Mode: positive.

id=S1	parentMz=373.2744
133.1005: 100 [C10H13+]
373.2739: 58 [C24H37O3+ precursor]
147.1168: 52 [C11H15+]
105.0699: 46 [C8H9+]
203.1812: 37 [C15H23+]
123.1178: 31 [C9H15+]
95.0880: 30
119.0864: 28 [C9H11+]
93.0694: 26 [C7H9+]
151.1134: 23 [C10H15O+]
135.1174: 22 [C10H15+]
107.0851: 21 [C8H11+]
121.1002: 19 [C9H13+]
92.0578: 19
137.0909: 17
109.0996: 16 [C8H13+]
165.1296: 15
153.0889: 15
ID: Best ion formula, uncertain: C24H37O3+. (p = 0.59). Retention time: 3.5 min.

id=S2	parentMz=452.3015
147.0449: 100 [C9H7O2+]
169.1171: 21
253.2193: 21
235.2050: 17 [C16H27O+]
83.0864: 17 [C6H11+]
339.1260: 16
254.2150: 16
125.0948: 14 [C8H13O+]
198.1327: 13
121.0619: 13
148.0467: 12
161.1311: 11 [C12H17+]
177.1532: 11
222.1443: 11
109.1084: 10
120.0887: 10
248.0767: 8
335.1234: 6
ID: Best ion formula, uncertain: C25H42NO6+. (p = 0.58). Retention time: 3.5 min.

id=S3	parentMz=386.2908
259.2059: 100 [C18H27O+]
91.0538: 58 [C7H7+]
351.2545: 53 [C21H35O4+ loss of H2O + NH3]
105.0698: 52 [C8H9+]
119.0861: 45 [C9H11+]
133.1017: 44 [C10H13+]
135.1180: 43 [C10H15+]
93.0696: 43 [C7H9+]
107.0851: 42 [C8H11+]
161.1332: 34 [C12H17+]
149.1333: 32 [C11H17+]
147.1143: 30
79.0520: 29
241.1943: 19 [C18H25+]
81.0671: 19
231.2150: 16
95.0867: 14 [C7H11+]
352.2688: 13
ID: A weak lead: MG 18:3;O, C21H36O5, [M+NH4]+. (p = 0.54). Retention time: 3.5 min.

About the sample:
Mass spectrometer: Maxis II HD Bruker q-TOF
Material: 2-hydroxy-3-(10-methyl-2,7-dioxooxecan-5-yl)sulfanylpropanoic acid
Run type: standard
Project: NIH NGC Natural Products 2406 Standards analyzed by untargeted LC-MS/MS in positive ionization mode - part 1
